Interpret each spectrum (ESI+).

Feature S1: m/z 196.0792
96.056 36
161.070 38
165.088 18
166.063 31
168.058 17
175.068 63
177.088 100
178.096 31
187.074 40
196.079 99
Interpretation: Tentative composition C10H14NOS+. This scan alone may not settle the call. Some main peaks are unassigned, so the spectrum may be mixed. RT = 115 s

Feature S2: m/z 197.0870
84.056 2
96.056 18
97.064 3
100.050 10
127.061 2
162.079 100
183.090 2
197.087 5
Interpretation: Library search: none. Formula: undetermined. By mass alone: 96.056 C4H6N3+. RT = 115 s

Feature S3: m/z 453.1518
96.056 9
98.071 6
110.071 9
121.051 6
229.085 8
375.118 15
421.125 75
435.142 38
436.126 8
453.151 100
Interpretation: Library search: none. Formula candidates: C21H21N6O6+ (score 0.86, explains 84%). If right, neutral C21H20N6O6, [M+H]+. Under C21H21N6O6+: peaks explained: 436.126 C21H18N5O6+, 435.142 C21H19N6O5+, 421.125 C20H17N6O5+, 121.051 C5H5N4+, 110.071 C5H8N3+, 98.071 C4H8N3+, 96.056 C4H6N3+. Neutral losses: NH3 to 436.126, CH4O to 421.125. RT = 115 s

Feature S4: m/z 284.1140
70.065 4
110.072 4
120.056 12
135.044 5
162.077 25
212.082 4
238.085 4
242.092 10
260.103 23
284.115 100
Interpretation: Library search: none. Formula: undetermined. By mass alone: 162.077 C7H8N5+, 120.056 C6H6N3+, 110.072 C5H8N3+, 70.065 C4H8N+. RT = 116 s

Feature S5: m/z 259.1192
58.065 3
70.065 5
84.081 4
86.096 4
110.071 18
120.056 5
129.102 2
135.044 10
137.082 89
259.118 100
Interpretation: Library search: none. Formula candidates: C13H15N4O2+ (score 0.89, explains 78%). If right, neutral C13H14N4O2, [M+H]+. Under C13H15N4O2+: fragments: 137.082 C6H9N4+, 135.044 C8H7O2+, 120.056 C6H6N3+, 110.071 C5H8N3+, 84.081 C5H10N+, 70.065 C4H8N+. RT = 116 s

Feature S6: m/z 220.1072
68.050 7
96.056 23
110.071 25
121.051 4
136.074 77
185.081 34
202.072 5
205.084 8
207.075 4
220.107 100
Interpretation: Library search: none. Formula: undetermined. By mass alone: 110.071 C5H8N3+, 96.056 C4H6N3+, 68.050 C4H6N+. RT = 120 s

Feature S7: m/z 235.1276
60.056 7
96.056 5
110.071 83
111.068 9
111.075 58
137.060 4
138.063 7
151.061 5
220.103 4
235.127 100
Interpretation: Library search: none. Formula: undetermined. By mass alone: 110.071 C5H8N3+, 96.056 C4H6N3+. RT = 120 s

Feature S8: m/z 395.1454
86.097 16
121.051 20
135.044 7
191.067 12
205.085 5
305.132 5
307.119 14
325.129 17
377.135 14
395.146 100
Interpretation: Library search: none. Formula: undetermined. Neutral losses: H2O to 377.135. By mass alone: 121.051 C5H5N4+, 86.097 C5H12N+. RT = 120 s

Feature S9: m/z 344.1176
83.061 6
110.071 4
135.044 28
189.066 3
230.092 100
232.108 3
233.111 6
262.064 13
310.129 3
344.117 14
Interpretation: Tentative composition C16H18N5O2S+. RT = 123 s.
Assigned peaks: 135.044: C8H7O2+; 230.092: C12H12N3O2+ (C4H6N2S lost); 233.111: C13H17N2S+ (C3HN3O2 lost); 262.064: C12H12N3O2S+ (C4H6N2 lost); 344.117: C16H18N5O2S+ precursor

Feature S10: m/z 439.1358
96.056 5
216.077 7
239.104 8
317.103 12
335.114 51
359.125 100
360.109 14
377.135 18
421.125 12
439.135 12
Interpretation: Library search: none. Formula: undetermined. Neutral losses: H2O to 421.125. RT = 123 s

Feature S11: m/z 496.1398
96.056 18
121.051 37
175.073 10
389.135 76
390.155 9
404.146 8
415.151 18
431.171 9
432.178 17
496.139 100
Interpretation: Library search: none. Formula candidates: C22H22N7O5S+ (score 0.09, explains 100%). By mass alone: 121.051 C5H5N4+, 96.056 C4H6N3+. RT = 124 s

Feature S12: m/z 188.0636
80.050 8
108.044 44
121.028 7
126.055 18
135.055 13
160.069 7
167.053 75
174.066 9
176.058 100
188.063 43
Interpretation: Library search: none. Formula: undetermined. RT = 126 s

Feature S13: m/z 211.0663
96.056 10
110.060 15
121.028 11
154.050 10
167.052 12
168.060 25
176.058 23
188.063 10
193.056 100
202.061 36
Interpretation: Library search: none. Formula: undetermined. Neutral losses: H2O to 193.056, HNCO to 168.060. By mass alone: 110.060 C6H8NO+, 96.056 C4H6N3+. RT = 126 s

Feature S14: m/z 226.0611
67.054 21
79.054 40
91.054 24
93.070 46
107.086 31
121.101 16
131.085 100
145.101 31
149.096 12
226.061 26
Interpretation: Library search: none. Formula: undetermined. By mass alone: 149.096 C10H13O+, 145.101 C11H13+, 131.085 C10H11+, 121.101 C9H13+, 107.086 C8H11+, 93.070 C7H9+, 91.054 C7H7+, 79.054 C6H7+, 67.054 C5H7+. RT = 126 s

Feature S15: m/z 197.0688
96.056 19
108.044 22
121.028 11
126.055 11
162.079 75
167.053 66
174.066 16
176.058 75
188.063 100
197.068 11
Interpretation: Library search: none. Formula: undetermined. By mass alone: 126.055 C6H8NO2+, 108.044 C6H6NO+, 96.056 C4H6N3+. RT = 127 s

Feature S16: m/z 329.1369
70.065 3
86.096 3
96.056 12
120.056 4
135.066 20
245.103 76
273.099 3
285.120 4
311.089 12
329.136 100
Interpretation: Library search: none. Formula: undetermined. By mass alone: 135.066 C6H7N4+, 120.056 C6H6N3+, 96.056 C4H6N3+. RT = 127 s

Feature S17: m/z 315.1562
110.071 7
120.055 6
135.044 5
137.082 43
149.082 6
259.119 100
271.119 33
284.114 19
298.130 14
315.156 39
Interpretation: Likely formula C15H18N6O2 ([M+H]+, ion C15H19N6O2+). RT = 128 s.
Assigned peaks: 110.071: C5H8N3+; 120.055: C6H6N3+ (C9H13N3O2 lost); 135.044: C8H7O2+ (C7H12N6 lost); 137.082: C6H9N4+ (C9H10N2O2 lost); 149.082: C7H9N4+ (C8H10N2O2 lost); 259.119: C13H15N4O2+ (C2H4N2 lost); 271.119: C14H15N4O2+ (CH4N2 lost); 284.114: C14H14N5O2+ (CH5N lost); 298.130: C15H16N5O2+ (NH3 lost); 315.156: C15H19N6O2+ precursor

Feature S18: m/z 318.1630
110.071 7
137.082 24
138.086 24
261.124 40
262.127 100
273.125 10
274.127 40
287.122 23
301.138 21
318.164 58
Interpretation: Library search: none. Formula: undetermined. Neutral losses: NH3 to 301.138, CH5N to 287.122. By mass alone: 137.082 C6H9N4+, 110.071 C5H8N3+. RT = 129 s

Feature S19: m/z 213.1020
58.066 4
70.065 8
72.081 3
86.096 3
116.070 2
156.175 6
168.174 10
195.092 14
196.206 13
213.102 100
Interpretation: Tentative composition C13H13N2O+. This ion alone may not settle the call. RT = 130 s

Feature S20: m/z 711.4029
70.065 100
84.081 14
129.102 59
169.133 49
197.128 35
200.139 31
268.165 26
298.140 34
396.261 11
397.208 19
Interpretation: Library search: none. Formula: undetermined. By mass alone: 169.133 C9H17N2O+, 129.102 C6H13N2O+, 84.081 C5H10N+, 70.065 C4H8N+. RT = 130 s

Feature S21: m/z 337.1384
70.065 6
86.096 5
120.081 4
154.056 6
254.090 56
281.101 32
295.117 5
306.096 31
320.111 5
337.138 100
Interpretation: Likely formula C15H18N6O2 ([M+Na]+, ion C15H18N6NaO2+). This ion alone may not settle the call. RT = 131 s.
Assigned peaks: 70.065: C4H8N+; 86.096: C5H12N+; 120.081: C8H10N+; 254.090: C12H13N3NaO2+ (C3H5N3 lost); 281.101: C13H14N4NaO2+ (C2H4N2 lost); 295.117: C14H16N4NaO2+ (CH2N2 lost); 306.096: C14H13N5NaO2+ (CH5N lost); 320.111: C15H15N5NaO2+ (NH3 lost); 337.138: C15H18N6NaO2+ precursor

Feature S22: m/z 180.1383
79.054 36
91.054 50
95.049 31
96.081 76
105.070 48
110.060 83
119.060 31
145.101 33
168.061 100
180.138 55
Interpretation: Composition C11H18NO+; not identified further. RT = 131 s.
Assigned peaks: 79.054: C6H7+ (C5H11NO lost); 91.054: C7H7+ (C4H11NO lost); 95.049: C6H7O+ (C5H11N lost); 96.081: C6H10N+ (C5H8O lost); 105.070: C8H9+ (C3H9NO lost); 110.060: C6H8NO+ (C5H10 lost); 145.101: C11H13+ (H2O + NH3 lost); 180.138: C11H18NO+ precursor

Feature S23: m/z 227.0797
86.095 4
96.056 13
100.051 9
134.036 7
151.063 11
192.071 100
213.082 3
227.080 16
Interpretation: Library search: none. Formula: undetermined. By mass alone: 96.056 C4H6N3+. RT = 131 s

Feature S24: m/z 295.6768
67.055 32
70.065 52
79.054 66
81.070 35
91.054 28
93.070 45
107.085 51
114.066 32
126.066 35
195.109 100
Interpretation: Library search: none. Formula: undetermined. By mass alone: 93.070 C7H9+, 91.054 C7H7+, 81.070 C6H9+, 79.054 C6H7+, 70.065 C4H8N+, 67.055 C5H7+. RT = 132 s

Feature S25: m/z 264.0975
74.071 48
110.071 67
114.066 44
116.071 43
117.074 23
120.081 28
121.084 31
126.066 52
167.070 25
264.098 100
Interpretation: Tentative composition C12H14N3O4+. RT = 133 s.
Chance of each structure for C12H13N3O4 [M+H]+: Olaquindox, Cc1c(C(=O)NCCO)[n+](=O)c2ccccc2n1[O-] (0.19); something else (0.81)
Assigned peaks: 110.071: C5H8N3+ (C7H6O4 lost); 114.066: C4H8N3O+ (C8H6O3 lost); 116.071: C5H10NO2+ (C7H4N2O2 lost); 120.081: C8H10N+ (C4H4N2O4 lost); 126.066: C5H8N3O+ (C7H6O3 lost); 167.070: C9H11O3+ (C3H3N3O lost); 264.098: C12H14N3O4+ precursor

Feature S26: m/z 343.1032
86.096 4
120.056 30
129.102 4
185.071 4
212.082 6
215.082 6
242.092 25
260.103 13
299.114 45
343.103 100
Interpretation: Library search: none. Formula: undetermined. Neutral losses: CO2 to 299.114. By mass alone: 129.102 C6H13N2O+, 120.056 C6H6N3+, 86.096 C5H12N+. RT = 134 s

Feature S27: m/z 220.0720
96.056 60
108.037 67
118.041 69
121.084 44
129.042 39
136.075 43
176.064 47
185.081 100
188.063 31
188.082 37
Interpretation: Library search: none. Formula: undetermined. By mass alone: 96.056 C4H6N3+. RT = 134 s

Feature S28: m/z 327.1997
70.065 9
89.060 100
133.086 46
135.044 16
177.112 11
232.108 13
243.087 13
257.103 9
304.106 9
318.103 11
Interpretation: Tentative composition C18H31O3S+. This spectrum alone may not be enough to confirm it. RT = 135 s.
Assigned peaks: 135.044: C8H7O2+ (C10H24OS lost)

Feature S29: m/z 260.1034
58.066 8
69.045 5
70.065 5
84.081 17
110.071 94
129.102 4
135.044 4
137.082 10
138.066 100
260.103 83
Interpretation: Tentative composition C13H14N3O3+. RT = 137 s.
Assigned peaks: 58.066: C3H8N+; 69.045: C3H5N2+ (C10H9NO3 lost); 70.065: C4H8N+ (C9H6N2O3 lost); 84.081: C5H10N+ (C8H4N2O3 lost); 110.071: C5H8N3+ (C8H6O3 lost); 138.066: C6H8N3O+ (C7H6O2 lost); 260.103: C13H14N3O3+ precursor

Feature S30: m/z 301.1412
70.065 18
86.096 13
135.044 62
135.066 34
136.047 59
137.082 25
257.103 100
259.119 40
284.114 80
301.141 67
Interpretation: Tentative composition C14H17N6O2+. RT = 137 s.
Assigned peaks: 70.065: C4H8N+; 86.096: C5H12N+; 135.044: C8H7O2+ (C6H10N6 lost); 135.066: C6H7N4+ (C8H10N2O2 lost); 137.082: C6H9N4+ (C8H8N2O2 lost); 257.103: C13H13N4O2+ (CH4N2 lost); 259.119: C13H15N4O2+ (CH2N2 lost); 284.114: C14H14N5O2+ (NH3 lost); 301.141: C14H17N6O2+ precursor

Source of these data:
Source given for the study: environmental samples
MS platform: Q Exactive
Method: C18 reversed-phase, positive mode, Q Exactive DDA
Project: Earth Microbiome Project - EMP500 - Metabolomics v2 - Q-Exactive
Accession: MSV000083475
